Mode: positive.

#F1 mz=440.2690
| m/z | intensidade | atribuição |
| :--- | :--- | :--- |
| 99.0079 | 35 | C4H3O3+ |
| 101.0234 | 16 | C4H5O3+ |
| 113.1325 | 3 |  |
| 117.0183 | 10 | C4H5O4+ |
| 180.9805 | 48 | C4H5O6S+ |
| 198.9909 | 100 | C4H7O7S+ |
| 372.1656 | 5 |  |
-> Tentatively Docusate, CCCCC(CC)COC(=O)CC(C(=O)OCC(CC)CCCC)S(=O)(=O)O (C20H38O7S, [M+NH4]+). Likely class: Fatty Acyls. Retention 5.3 min.
Possible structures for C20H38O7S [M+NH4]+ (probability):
- 65% Docusate, CCCCC(CC)COC(=O)CC(C(=O)OCC(CC)CCCC)S(=O)(=O)O
- 4% 1,4-di(octan-3-yloxy)-1,4-dioxobutane-2-sulfonic acid, CCCCCC(CC)OC(=O)CC(C(=O)OC(CC)CCCCC)S(=O)(=O)O
- 3% 1,4-dioctoxy-1,4-dioxobutane-2-sulfonic acid, CCCCCCCCOC(=O)CC(C(=O)OCCCCCCCC)S(=O)(=O)O
- 28% none of these

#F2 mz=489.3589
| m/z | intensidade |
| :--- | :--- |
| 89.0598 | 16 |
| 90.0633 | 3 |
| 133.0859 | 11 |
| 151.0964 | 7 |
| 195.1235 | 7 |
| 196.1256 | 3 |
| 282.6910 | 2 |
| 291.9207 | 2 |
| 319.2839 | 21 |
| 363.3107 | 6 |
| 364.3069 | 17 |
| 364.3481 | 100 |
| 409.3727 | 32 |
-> By mass alone: 89.0598 C4H9O2+. Commonly read as 89.0598 (polyethylene glycol unit), though other structures fit. Retention 5.5 min.

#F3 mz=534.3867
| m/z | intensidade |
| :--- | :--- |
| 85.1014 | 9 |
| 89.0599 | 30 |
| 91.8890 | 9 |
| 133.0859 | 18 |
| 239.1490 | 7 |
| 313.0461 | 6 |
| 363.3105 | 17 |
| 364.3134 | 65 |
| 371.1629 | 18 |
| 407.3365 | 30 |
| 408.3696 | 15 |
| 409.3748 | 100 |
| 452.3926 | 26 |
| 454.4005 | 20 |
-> By mass alone: 89.0599 C4H9O2+, 85.1014 C6H13+. Commonly read as 89.0599 (polyethylene glycol unit), though other structures fit. Retention 5.6 min.

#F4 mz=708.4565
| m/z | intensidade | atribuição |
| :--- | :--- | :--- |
| 83.0858 | 2 |  |
| 85.1014 | 15 | C6H13+ |
| 87.0441 | 5 | C4H7O2+ |
| 89.0599 | 100 | C4H9O2+ |
| 97.1013 | 6 | C7H13+ |
| 111.1168 | 4 |  |
| 117.0911 | 9 | C6H13O2+ |
| 133.0860 | 53 |  |
| 177.1125 | 17 | C8H17O4+ |
| 285.2798 | 8 | C18H37O2+ |
| 329.3051 | 6 | C20H41O3+ |
| 415.2528 | 5 | C18H39O10+ |
| 611.4745 | 19 | C32H67O10+ loss of H3NO3S |
| 628.5010 | 18 |  |
-> C32H70NO13S+; most likely C32H66O13S as [M+NH4]+. No structure assigned. Likely class: Organic sulfuric acids and derivatives. Retention 5.6 min.
Possible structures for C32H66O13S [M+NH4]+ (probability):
- 50% CCCCCCCCCCCCCCOCCOCCOCCOCCOCCOCCOCCOCCOCCOS(=O)(=O)O
- 50% none of these

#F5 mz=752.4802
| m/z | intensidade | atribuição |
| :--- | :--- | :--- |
| 83.0858 | 4 | C6H11+ |
| 85.1014 | 14 | C6H13+ |
| 87.0443 | 10 | C4H7O2+ |
| 89.0599 | 100 | C4H9O2+ |
| 97.1013 | 6 | C7H13+ |
| 117.0912 | 12 | C6H13O2+ |
| 133.0861 | 51 |  |
| 177.1124 | 14 | C8H17O4+ |
| 221.1385 | 3 |  |
| 285.2790 | 8 | C18H37O2+ |
| 329.3051 | 7 | C20H41O3+ |
| 459.2779 | 3 |  |
| 655.4984 | 15 | C34H71O11+ loss of H3NO3S |
| 672.5275 | 17 |  |
-> Tentatively CCCCCCCCCCCCCCOCCOCCOCCOCCOCCOCCOCCOCCOCCOCCOS(=O)(=O)O or a related isomer (C34H70O14S, [M+NH4]+). Retention 5.6 min.
Possible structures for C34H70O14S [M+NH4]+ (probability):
- 57% CCCCCCCCCCCCCCOCCOCCOCCOCCOCCOCCOCCOCCOCCOCCOS(=O)(=O)O
- 43% none of these

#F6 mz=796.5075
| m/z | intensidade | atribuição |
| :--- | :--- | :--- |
| 83.0857 | 4 |  |
| 85.1012 | 18 | C6H13+ |
| 87.0443 | 10 | C4H7O2+ |
| 89.0598 | 100 | C4H9O2+ |
| 97.1016 | 5 | C7H13+ |
| 117.0910 | 8 | C6H13O2+ |
| 133.0861 | 56 |  |
| 161.1167 | 3 |  |
| 177.1123 | 15 | C8H17O4+ |
| 221.1387 | 5 | C10H21O5+ |
| 285.2794 | 6 | C18H37O2+ |
| 329.3039 | 5 |  |
| 699.5255 | 9 | C36H75O12+ loss of H3NO3S |
| 716.5546 | 16 |  |
-> Tentatively CCCCCCCCCCCCCCOCCOCCOCCOCCOCCOCCOCCOCCOCCOCCOCCOS(=O)(=O)O or a related isomer (C36H74O15S, [M+NH4]+). Retention 5.7 min.
Possible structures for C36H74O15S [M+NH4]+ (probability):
- 57% CCCCCCCCCCCCCCOCCOCCOCCOCCOCCOCCOCCOCCOCCOCCOCCOS(=O)(=O)O
- 43% none of these

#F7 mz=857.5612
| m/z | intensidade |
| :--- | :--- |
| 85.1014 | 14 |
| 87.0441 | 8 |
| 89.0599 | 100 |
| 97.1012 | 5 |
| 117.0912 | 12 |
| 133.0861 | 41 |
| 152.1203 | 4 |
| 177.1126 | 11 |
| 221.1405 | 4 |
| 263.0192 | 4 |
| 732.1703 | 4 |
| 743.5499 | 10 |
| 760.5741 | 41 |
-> By mass alone: 117.0912 C6H13O2+, 97.1012 C7H13+, 89.0599 C4H9O2+, 87.0441 C4H7O2+, 85.1014 C6H13+. Commonly read as 89.0599 (polyethylene glycol unit), though other structures fit. Retention 5.7 min.

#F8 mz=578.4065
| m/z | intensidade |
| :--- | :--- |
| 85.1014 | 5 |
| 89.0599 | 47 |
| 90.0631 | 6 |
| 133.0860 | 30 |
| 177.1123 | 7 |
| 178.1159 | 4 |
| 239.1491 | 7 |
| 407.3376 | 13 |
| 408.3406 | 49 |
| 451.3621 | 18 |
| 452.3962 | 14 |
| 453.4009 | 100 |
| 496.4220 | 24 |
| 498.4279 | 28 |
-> By mass alone: 89.0599 C4H9O2+, 85.1014 C6H13+. Commonly read as 89.0599 (polyethylene glycol unit), though other structures fit. Retention 5.7 min.

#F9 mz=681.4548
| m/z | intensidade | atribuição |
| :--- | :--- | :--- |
| 85.1014 | 11 | C6H13+ |
| 87.0443 | 5 | C4H7O2+ |
| 89.0599 | 94 | C4H9O2+ |
| 117.0911 | 5 | C6H13O2+ |
| 133.0861 | 49 |  |
| 134.0897 | 5 |  |
| 177.1123 | 15 | C8H17O4+ |
| 257.2479 | 7 | C16H33O2+ |
| 301.2730 | 5 | C18H37O3+ |
| 371.2273 | 5 | C16H35O9+ |
| 539.4161 | 27 | C28H59O9+ |
| 556.4415 | 9 |  |
| 584.4738 | 100 |  |
| 601.4695 | 8 |  |
-> Tentative composition C30H69N2O12S+. This ion alone may not settle the call. Retention 5.9 min.

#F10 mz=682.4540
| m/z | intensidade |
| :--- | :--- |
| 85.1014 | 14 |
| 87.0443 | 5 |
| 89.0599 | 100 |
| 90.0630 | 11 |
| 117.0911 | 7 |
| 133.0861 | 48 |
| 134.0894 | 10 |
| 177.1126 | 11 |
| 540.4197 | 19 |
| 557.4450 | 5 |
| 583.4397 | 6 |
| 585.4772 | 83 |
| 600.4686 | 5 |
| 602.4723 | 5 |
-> By mass alone: 117.0911 C6H13O2+, 89.0599 C4H9O2+, 85.1014 C6H13+. Commonly read as 89.0599 (polyethylene glycol unit), though other structures fit. Retention 5.9 min.

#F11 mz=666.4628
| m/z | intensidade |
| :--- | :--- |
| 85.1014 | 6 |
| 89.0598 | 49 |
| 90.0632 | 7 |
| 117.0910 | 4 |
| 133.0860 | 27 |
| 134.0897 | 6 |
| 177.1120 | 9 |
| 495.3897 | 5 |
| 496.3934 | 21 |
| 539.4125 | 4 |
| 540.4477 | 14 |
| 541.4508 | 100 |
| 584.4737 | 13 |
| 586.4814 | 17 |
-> By mass alone: 89.0598 C4H9O2+, 85.1014 C6H13+. Commonly read as 89.0598 (polyethylene glycol unit), though other structures fit. Retention 6.0 min.

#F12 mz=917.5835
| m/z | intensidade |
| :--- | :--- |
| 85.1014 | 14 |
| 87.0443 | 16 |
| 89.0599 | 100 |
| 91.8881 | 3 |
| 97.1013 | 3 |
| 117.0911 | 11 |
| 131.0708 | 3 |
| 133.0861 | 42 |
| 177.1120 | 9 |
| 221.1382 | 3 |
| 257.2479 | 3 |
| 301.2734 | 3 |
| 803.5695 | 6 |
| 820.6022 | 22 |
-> By mass alone: 117.0911 C6H13O2+, 89.0599 C4H9O2+, 87.0443 C4H7O2+, 85.1014 C6H13+. Commonly read as 89.0599 (polyethylene glycol unit), though other structures fit. Retention 6.2 min.

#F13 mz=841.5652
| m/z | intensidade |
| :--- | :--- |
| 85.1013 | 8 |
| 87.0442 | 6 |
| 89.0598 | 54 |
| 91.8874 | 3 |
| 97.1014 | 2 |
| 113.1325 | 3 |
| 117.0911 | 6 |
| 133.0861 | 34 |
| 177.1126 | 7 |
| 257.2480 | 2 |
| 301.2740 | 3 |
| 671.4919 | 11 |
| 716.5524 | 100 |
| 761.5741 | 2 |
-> By mass alone: 117.0911 C6H13O2+, 89.0598 C4H9O2+, 87.0442 C4H7O2+, 85.1013 C6H13+. Commonly read as 89.0598 (polyethylene glycol unit), though other structures fit. Retention 6.2 min.

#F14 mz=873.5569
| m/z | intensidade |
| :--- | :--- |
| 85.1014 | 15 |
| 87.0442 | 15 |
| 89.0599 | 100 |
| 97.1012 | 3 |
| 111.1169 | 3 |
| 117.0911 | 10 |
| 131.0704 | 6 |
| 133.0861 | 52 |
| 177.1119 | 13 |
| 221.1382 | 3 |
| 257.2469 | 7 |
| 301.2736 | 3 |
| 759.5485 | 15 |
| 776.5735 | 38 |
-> By mass alone: 131.0704 C6H11O3+, 117.0911 C6H13O2+, 89.0599 C4H9O2+, 87.0442 C4H7O2+, 85.1014 C6H13+. Commonly read as 89.0599 (polyethylene glycol unit), though other structures fit. Retention 6.2 min.

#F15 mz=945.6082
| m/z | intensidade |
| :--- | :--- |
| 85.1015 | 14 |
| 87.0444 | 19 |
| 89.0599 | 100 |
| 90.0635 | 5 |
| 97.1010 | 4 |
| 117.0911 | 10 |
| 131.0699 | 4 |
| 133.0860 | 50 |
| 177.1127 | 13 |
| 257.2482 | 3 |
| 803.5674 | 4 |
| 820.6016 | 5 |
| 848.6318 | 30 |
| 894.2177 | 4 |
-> By mass alone: 117.0911 C6H13O2+, 89.0599 C4H9O2+, 87.0444 C4H7O2+, 85.1015 C6H13+. Commonly read as 89.0599 (polyethylene glycol unit), though other structures fit. Retention 6.2 min.

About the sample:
Instrument: Q Exactive
Study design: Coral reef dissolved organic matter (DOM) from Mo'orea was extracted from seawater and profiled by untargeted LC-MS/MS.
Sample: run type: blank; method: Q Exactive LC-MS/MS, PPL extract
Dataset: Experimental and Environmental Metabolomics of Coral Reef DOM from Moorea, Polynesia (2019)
